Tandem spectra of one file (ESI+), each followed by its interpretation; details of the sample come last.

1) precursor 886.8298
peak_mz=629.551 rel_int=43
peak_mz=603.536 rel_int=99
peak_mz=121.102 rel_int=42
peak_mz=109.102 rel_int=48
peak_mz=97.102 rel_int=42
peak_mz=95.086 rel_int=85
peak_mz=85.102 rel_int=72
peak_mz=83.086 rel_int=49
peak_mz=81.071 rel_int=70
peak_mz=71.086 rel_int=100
By mass alone: 109.102 C8H13+, 97.102 C7H13+, 95.086 C7H11+, 85.102 C6H13+, 83.086 C6H11+, 81.071 C6H9+, 71.086 C5H11+. Formula: undetermined. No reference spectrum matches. Retention time: 1360 s. CE 27.5.

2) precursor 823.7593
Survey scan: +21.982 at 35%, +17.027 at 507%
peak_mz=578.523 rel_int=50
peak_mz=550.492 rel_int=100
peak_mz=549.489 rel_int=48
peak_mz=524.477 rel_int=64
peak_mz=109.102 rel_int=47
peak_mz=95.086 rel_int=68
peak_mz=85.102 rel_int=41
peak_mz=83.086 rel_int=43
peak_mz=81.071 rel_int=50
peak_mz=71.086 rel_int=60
Ion formula C51H100NO6+; adduct and structure open. Class: Glycerolipids. What was isolated is the M+1 isotope of that ion. Retention time: 1330 s. CE 27.5.

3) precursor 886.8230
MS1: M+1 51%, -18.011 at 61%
peak_mz=111.117 rel_int=48 assignment=C8H15+
peak_mz=109.102 rel_int=42 assignment=C8H13+
peak_mz=97.102 rel_int=100 assignment=C7H13+
peak_mz=95.086 rel_int=67 assignment=C7H11+
peak_mz=85.102 rel_int=46 assignment=C6H13+
peak_mz=83.086 rel_int=98 assignment=C6H11+
peak_mz=81.071 rel_int=61 assignment=C6H9+
peak_mz=71.086 rel_int=69 assignment=C5H11+
peak_mz=69.071 rel_int=90 assignment=C5H9+
peak_mz=67.055 rel_int=36 assignment=C5H7+
Likely formula C57H104O5 ([M+NH4]+, ion C57H108NO5+). Retention time: 1329 s. CE 27.5.

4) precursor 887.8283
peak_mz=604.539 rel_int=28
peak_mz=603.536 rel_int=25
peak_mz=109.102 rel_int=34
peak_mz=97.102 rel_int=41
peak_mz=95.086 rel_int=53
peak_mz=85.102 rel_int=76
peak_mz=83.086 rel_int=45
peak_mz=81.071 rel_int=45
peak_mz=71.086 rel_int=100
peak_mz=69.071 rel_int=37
Ion formula probably C57H108NO5+. Retention time: 1341 s. CE 27.5.

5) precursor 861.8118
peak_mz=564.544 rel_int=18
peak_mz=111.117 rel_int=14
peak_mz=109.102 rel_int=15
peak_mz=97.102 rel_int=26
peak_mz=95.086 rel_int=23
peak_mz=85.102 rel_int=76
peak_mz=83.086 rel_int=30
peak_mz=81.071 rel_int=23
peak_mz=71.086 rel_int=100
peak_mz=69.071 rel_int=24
Ion formula probably C55H106NO5+. Retention time: 1337 s. CE 27.5.

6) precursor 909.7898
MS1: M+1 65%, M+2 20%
peak_mz=909.790 rel_int=100 assignment=C57H106NaO6+ (precursor)
peak_mz=627.533 rel_int=17 assignment=C39H72NaO4+
peak_mz=625.517 rel_int=15
peak_mz=605.551 rel_int=16
peak_mz=603.536 rel_int=12
peak_mz=109.102 rel_int=4 assignment=C8H13+
peak_mz=101.088 rel_int=5
peak_mz=95.086 rel_int=7 assignment=C7H11+
peak_mz=83.086 rel_int=4 assignment=C6H11+
peak_mz=81.070 rel_int=5 assignment=C6H9+
Likely formula C57H106O6 ([M+Na]+, ion C57H106NaO6+). Retention time: 1375 s. CE 27.5.

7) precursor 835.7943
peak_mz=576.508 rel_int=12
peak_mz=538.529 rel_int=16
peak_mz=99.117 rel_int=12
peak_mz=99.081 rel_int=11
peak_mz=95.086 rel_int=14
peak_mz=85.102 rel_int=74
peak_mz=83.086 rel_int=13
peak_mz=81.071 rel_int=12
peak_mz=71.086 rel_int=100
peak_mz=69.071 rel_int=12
Ion formula probably C53H104NO5+. Retention time: 1345 s. CE 27.5.

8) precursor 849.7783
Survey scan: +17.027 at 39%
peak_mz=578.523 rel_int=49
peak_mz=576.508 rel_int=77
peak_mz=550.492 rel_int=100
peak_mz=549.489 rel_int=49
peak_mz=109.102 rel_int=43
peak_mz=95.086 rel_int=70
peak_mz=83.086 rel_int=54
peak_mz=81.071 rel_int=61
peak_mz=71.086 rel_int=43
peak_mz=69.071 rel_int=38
Ion formula C53H102NO6+; adduct and structure open. What was isolated is the M+1 isotope of that ion. Retention time: 1371 s. CE 27.5.

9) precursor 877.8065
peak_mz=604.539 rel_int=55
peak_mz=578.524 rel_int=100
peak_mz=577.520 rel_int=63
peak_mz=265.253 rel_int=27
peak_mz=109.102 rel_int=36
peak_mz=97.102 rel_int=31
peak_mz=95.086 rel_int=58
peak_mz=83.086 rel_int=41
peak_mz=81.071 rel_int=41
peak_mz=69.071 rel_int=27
Ion formula C55H106NO6+; adduct and structure open. What was isolated is the M+1 isotope of that ion. Retention time: 1373 s. CE 27.5.

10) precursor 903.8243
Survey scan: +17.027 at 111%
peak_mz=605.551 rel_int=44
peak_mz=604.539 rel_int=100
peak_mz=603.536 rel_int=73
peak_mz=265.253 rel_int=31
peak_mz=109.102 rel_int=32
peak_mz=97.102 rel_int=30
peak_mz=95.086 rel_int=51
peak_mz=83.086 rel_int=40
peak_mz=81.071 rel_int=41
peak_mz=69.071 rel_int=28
Ion formula C57H108NO6+; adduct and structure open. Class: Glycerolipids. What was isolated is the M+1 isotope of that ion. Retention time: 1363 s. CE 27.5.

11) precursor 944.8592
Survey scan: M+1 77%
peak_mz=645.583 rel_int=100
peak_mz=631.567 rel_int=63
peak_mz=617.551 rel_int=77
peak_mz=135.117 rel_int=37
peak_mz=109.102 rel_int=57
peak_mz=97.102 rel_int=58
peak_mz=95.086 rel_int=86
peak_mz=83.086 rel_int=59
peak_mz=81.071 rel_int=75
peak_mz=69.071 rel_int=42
Ion formula probably C60H112NO6+. Retention time: 1360 s. CE 27.5.

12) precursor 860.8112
peak_mz=603.536 rel_int=100 assignment=C39H71O4+
peak_mz=575.504 rel_int=32 assignment=C37H67O4+
peak_mz=265.253 rel_int=25 assignment=C18H33O+
peak_mz=135.117 rel_int=25
peak_mz=109.102 rel_int=28 assignment=C8H13+
peak_mz=97.102 rel_int=26 assignment=C7H13+
peak_mz=95.086 rel_int=47 assignment=C7H11+
peak_mz=83.086 rel_int=35 assignment=C6H11+
peak_mz=81.071 rel_int=39 assignment=C6H9+
peak_mz=69.071 rel_int=25 assignment=C5H9+
Likely formula C55H102O5 ([M+NH4]+, ion C55H106NO5+). Retention time: 1376 s. CE 27.5.

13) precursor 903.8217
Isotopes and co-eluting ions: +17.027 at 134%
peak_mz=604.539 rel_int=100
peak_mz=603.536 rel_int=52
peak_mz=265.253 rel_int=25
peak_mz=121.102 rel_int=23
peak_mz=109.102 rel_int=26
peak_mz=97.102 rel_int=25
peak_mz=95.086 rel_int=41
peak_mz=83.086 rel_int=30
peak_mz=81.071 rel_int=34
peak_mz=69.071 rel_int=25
Ion formula C57H108NO6+; adduct and structure open. What was isolated is the M+1 isotope of that ion. Retention time: 1374 s. CE 27.5.

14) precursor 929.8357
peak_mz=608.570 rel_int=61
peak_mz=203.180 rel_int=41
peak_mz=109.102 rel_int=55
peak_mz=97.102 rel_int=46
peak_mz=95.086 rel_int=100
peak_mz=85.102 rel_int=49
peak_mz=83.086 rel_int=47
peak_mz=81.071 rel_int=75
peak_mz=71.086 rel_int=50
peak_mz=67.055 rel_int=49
Ion formula probably C59H110NO6+. Retention time: 1357 s. CE 27.5.

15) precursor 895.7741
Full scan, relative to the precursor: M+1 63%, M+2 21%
peak_mz=895.774 rel_int=100 assignment=C56H104NaO6+ (precursor)
peak_mz=625.517 rel_int=9
peak_mz=613.517 rel_int=18
peak_mz=603.536 rel_int=7
peak_mz=591.535 rel_int=16
peak_mz=109.102 rel_int=5 assignment=C8H13+
peak_mz=97.102 rel_int=5 assignment=C7H13+
peak_mz=95.086 rel_int=7 assignment=C7H11+
peak_mz=83.086 rel_int=5 assignment=C6H11+
peak_mz=81.070 rel_int=5 assignment=C6H9+
Ion formula C56H104NaO6+; adduct and structure open. Class: Glycerolipids. Retention time: 1336 s. CE 27.5.

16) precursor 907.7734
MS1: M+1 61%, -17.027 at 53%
peak_mz=907.774 rel_int=100 assignment=C57H104NaO6+ (precursor)
peak_mz=625.517 rel_int=21
peak_mz=608.562 rel_int=19
peak_mz=607.558 rel_int=23
peak_mz=606.551 rel_int=17
peak_mz=603.536 rel_int=17
peak_mz=109.102 rel_int=18 assignment=C8H13+
peak_mz=95.086 rel_int=27 assignment=C7H11+
peak_mz=83.086 rel_int=19 assignment=C6H11+
peak_mz=81.071 rel_int=22 assignment=C6H9+
Likely formula C57H104O6 ([M+Na]+, ion C57H104NaO6+). Class: Glycerolipids. Retention time: 1335 s. CE 27.5.

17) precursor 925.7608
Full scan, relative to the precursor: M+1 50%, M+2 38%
peak_mz=857.759 rel_int=41
peak_mz=643.558 rel_int=41
peak_mz=109.102 rel_int=46 assignment=C8H13+
peak_mz=97.102 rel_int=57 assignment=C7H13+
peak_mz=96.963 rel_int=74
peak_mz=95.086 rel_int=100 assignment=C7H11+
peak_mz=83.086 rel_int=53 assignment=C6H11+
peak_mz=81.071 rel_int=80 assignment=C6H9+
peak_mz=69.071 rel_int=40 assignment=C5H9+
peak_mz=67.055 rel_int=46 assignment=C5H7+
Ion formula probably C57H106KO6+. Retention time: 1371 s. CE 27.5.

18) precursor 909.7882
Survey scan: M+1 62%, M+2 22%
peak_mz=909.790 rel_int=100 assignment=C57H106NaO6+ (precursor)
peak_mz=627.533 rel_int=23 assignment=C39H72NaO4+
peak_mz=625.517 rel_int=15 assignment=C39H70NaO4+
peak_mz=605.551 rel_int=20
peak_mz=603.536 rel_int=11
peak_mz=101.088 rel_int=5
peak_mz=97.102 rel_int=5 assignment=C7H13+
peak_mz=95.086 rel_int=8 assignment=C7H11+
peak_mz=83.086 rel_int=5 assignment=C6H11+
peak_mz=81.070 rel_int=6 assignment=C6H9+
Likely formula C57H106O6 ([M+Na]+, ion C57H106NaO6+). Class: Glycerolipids. Retention time: 1365 s. CE 27.5.

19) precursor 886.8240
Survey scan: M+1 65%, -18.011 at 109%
peak_mz=603.536 rel_int=20 assignment=C39H71O4+
peak_mz=109.102 rel_int=22 assignment=C8H13+
peak_mz=97.102 rel_int=31 assignment=C7H13+
peak_mz=95.086 rel_int=37 assignment=C7H11+
peak_mz=85.102 rel_int=72 assignment=C6H13+
peak_mz=83.086 rel_int=36 assignment=C6H11+
peak_mz=81.071 rel_int=33 assignment=C6H9+
peak_mz=71.086 rel_int=100 assignment=C5H11+
peak_mz=69.071 rel_int=32 assignment=C5H9+
peak_mz=67.055 rel_int=21 assignment=C5H7+
Ion formula probably C57H108NO5+. Retention time: 1340 s. CE 27.5.

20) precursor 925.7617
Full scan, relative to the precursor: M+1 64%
peak_mz=121.102 rel_int=20
peak_mz=109.102 rel_int=27 assignment=C8H13+
peak_mz=105.070 rel_int=20 assignment=C8H9+
peak_mz=96.964 rel_int=100
peak_mz=95.086 rel_int=59 assignment=C7H11+
peak_mz=85.102 rel_int=24 assignment=C6H13+
peak_mz=83.086 rel_int=24 assignment=C6H11+
peak_mz=81.071 rel_int=52 assignment=C6H9+
peak_mz=71.086 rel_int=20 assignment=C5H11+
peak_mz=69.071 rel_int=26 assignment=C5H9+
Ion formula probably C57H106KO6+. This ion alone may not settle the call. Retention time: 1360 s. CE 27.5.

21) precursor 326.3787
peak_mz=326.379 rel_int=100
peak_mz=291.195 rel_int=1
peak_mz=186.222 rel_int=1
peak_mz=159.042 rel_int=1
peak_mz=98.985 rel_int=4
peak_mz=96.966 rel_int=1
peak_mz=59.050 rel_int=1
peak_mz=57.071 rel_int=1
Ion formula probably C22H48N+. Retention time: 1358 s. CE 27.5.

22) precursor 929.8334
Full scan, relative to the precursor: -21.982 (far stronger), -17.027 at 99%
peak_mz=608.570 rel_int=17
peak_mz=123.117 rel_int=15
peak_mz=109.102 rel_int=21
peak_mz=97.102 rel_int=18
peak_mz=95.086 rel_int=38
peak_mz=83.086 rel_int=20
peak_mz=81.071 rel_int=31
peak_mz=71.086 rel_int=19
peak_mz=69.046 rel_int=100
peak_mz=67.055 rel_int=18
Ion formula C59H110NO6+; adduct and structure open. Class: Glycerolipids. What was isolated is the M+1 isotope of that ion. Retention time: 1368 s. CE 27.5.

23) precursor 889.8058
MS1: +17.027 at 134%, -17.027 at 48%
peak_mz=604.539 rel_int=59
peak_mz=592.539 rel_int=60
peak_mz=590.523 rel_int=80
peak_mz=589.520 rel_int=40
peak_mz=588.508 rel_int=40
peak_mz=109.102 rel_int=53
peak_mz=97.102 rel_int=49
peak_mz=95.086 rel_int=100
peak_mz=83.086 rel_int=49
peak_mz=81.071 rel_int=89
Ion formula probably C56H106NO6+. Retention time: 1334 s. CE 27.5.

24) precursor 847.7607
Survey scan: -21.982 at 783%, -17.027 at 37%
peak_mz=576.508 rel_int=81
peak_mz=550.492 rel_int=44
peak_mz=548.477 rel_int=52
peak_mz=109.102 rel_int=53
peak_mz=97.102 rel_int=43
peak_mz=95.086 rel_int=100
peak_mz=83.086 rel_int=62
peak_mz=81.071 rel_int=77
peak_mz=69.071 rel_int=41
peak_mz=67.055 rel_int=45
Ion formula probably C53H100NO6+. Retention time: 1348 s. CE 27.5.

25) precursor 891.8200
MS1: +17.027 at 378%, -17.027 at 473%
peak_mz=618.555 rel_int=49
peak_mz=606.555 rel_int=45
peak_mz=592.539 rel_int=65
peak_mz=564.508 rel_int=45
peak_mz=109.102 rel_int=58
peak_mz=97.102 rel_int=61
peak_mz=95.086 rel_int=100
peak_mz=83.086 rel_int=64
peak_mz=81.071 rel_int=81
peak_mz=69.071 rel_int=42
Ion formula probably C56H108NO6+. Retention time: 1377 s. CE 27.5.

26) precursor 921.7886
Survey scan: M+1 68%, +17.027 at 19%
peak_mz=921.789 rel_int=100 assignment=C58H106NaO6+ (precursor)
peak_mz=641.549 rel_int=5 assignment=C40H74NaO4+
peak_mz=639.533 rel_int=13 assignment=C40H72NaO4+
peak_mz=625.517 rel_int=6
peak_mz=623.502 rel_int=6
peak_mz=619.566 rel_int=5 assignment=C38H76NaO4+
peak_mz=617.551 rel_int=10 assignment=C38H74NaO4+
peak_mz=603.535 rel_int=5 assignment=C37H72NaO4+
peak_mz=95.086 rel_int=7 assignment=C7H11+
peak_mz=81.071 rel_int=7 assignment=C6H9+
Likely formula C58H106O6 ([M+Na]+, ion C58H106NaO6+). Class: Glycerolipids. Retention time: 1337 s. CE 27.5.

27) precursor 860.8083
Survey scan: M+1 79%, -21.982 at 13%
peak_mz=603.536 rel_int=49 assignment=C39H71O4+
peak_mz=121.102 rel_int=26
peak_mz=109.102 rel_int=30 assignment=C8H13+
peak_mz=97.102 rel_int=47 assignment=C7H13+
peak_mz=95.086 rel_int=50 assignment=C7H11+
peak_mz=85.102 rel_int=78 assignment=C6H13+
peak_mz=83.086 rel_int=51 assignment=C6H11+
peak_mz=81.071 rel_int=44 assignment=C6H9+
peak_mz=71.086 rel_int=100 assignment=C5H11+
peak_mz=69.071 rel_int=39 assignment=C5H9+
Likely formula C55H102O5 ([M+NH4]+, ion C55H106NO5+). Retention time: 1345 s. CE 27.5.

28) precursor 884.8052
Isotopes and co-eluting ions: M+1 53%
peak_mz=627.536 rel_int=100 assignment=C41H71O4+
peak_mz=109.102 rel_int=27 assignment=C8H13+
peak_mz=97.102 rel_int=18 assignment=C7H13+
peak_mz=95.086 rel_int=42 assignment=C7H11+
peak_mz=85.102 rel_int=44 assignment=C6H13+
peak_mz=83.086 rel_int=23 assignment=C6H11+
peak_mz=81.071 rel_int=36 assignment=C6H9+
peak_mz=71.086 rel_int=58 assignment=C5H11+
peak_mz=69.071 rel_int=18 assignment=C5H9+
peak_mz=67.055 rel_int=24 assignment=C5H7+
Ion formula probably C57H106NO5+. This ion alone may not settle the call. Retention time: 1340 s. CE 27.5.

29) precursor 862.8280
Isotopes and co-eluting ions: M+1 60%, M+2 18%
peak_mz=577.520 rel_int=33 assignment=C37H69O4+
peak_mz=563.541 rel_int=32 assignment=C37H71O3+
peak_mz=111.117 rel_int=51 assignment=C8H15+
peak_mz=97.102 rel_int=100 assignment=C7H13+
peak_mz=95.086 rel_int=45 assignment=C7H11+
peak_mz=85.102 rel_int=46 assignment=C6H13+
peak_mz=83.086 rel_int=96 assignment=C6H11+
peak_mz=81.071 rel_int=36 assignment=C6H9+
peak_mz=71.086 rel_int=62 assignment=C5H11+
peak_mz=69.071 rel_int=76 assignment=C5H9+
Ion formula probably C55H108NO5+. Retention time: 1376 s. CE 27.5.

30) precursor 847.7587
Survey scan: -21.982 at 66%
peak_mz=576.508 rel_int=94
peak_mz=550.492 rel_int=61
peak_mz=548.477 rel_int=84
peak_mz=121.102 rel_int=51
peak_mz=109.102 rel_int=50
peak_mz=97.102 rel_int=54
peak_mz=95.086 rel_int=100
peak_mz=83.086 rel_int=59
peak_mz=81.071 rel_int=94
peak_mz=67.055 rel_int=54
Ion formula probably C53H100NO6+. Retention time: 1361 s. CE 27.5.

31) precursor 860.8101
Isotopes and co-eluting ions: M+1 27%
peak_mz=603.536 rel_int=100 assignment=C39H71O4+
peak_mz=265.253 rel_int=27 assignment=C18H33O+
peak_mz=135.117 rel_int=25
peak_mz=121.102 rel_int=26
peak_mz=109.102 rel_int=27 assignment=C8H13+
peak_mz=97.102 rel_int=29 assignment=C7H13+
peak_mz=95.086 rel_int=45 assignment=C7H11+
peak_mz=83.086 rel_int=35 assignment=C6H11+
peak_mz=81.071 rel_int=35 assignment=C6H9+
peak_mz=69.071 rel_int=28 assignment=C5H9+
Likely formula C55H102O5 ([M+NH4]+, ion C55H106NO5+). Retention time: 1355 s. CE 27.5.

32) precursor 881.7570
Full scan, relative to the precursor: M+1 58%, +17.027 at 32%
peak_mz=881.758 rel_int=100 assignment=C55H102NaO6+ (precursor)
peak_mz=625.517 rel_int=15
peak_mz=603.536 rel_int=12
peak_mz=599.502 rel_int=17
peak_mz=577.520 rel_int=15 assignment=C35H70NaO4+
peak_mz=109.102 rel_int=6 assignment=C8H13+
peak_mz=97.102 rel_int=5 assignment=C7H13+
peak_mz=95.086 rel_int=9 assignment=C7H11+
peak_mz=83.086 rel_int=7 assignment=C6H11+
peak_mz=81.071 rel_int=7 assignment=C6H9+
Ion formula C55H102NaO6+; adduct and structure open. A better scan would help confirm this. Retention time: 1339 s. CE 27.5.

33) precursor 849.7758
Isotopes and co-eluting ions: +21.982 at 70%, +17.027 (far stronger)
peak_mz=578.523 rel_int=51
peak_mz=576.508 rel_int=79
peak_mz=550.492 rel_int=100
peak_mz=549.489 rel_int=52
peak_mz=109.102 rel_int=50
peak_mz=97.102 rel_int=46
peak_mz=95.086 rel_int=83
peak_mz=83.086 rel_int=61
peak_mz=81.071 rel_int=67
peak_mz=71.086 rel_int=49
Ion formula C53H102NO6+; adduct and structure open. What was isolated is the M+1 isotope of that ion. Retention time: 1339 s. CE 27.5.

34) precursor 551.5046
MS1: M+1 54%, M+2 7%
peak_mz=551.504 rel_int=40 assignment=C35H67O4+ (precursor)
peak_mz=123.117 rel_int=23
peak_mz=109.102 rel_int=45 assignment=C8H13+
peak_mz=97.102 rel_int=26 assignment=C7H13+
peak_mz=95.086 rel_int=74 assignment=C7H11+
peak_mz=85.102 rel_int=64 assignment=C6H13+
peak_mz=83.086 rel_int=43 assignment=C6H11+
peak_mz=81.071 rel_int=44 assignment=C6H9+
peak_mz=71.086 rel_int=96 assignment=C5H11+
peak_mz=57.071 rel_int=100 assignment=C4H9+
Ion formula probably C35H67O4+. Retention time: 1335 s. CE 27.5.

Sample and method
Organism: Homo sapiens
Mass spectrometer: Thermo Q Exactive Orbitrap
Sample: extract: hexane phase (neutral lipids); clinical group: healthy; material: adipose tissue; sample source: Gluteal WAT; chromatography: Reversed phase; Thermo Accucore C18 (150 x 2.1mm,2.6um); extraction phase: HEX
Data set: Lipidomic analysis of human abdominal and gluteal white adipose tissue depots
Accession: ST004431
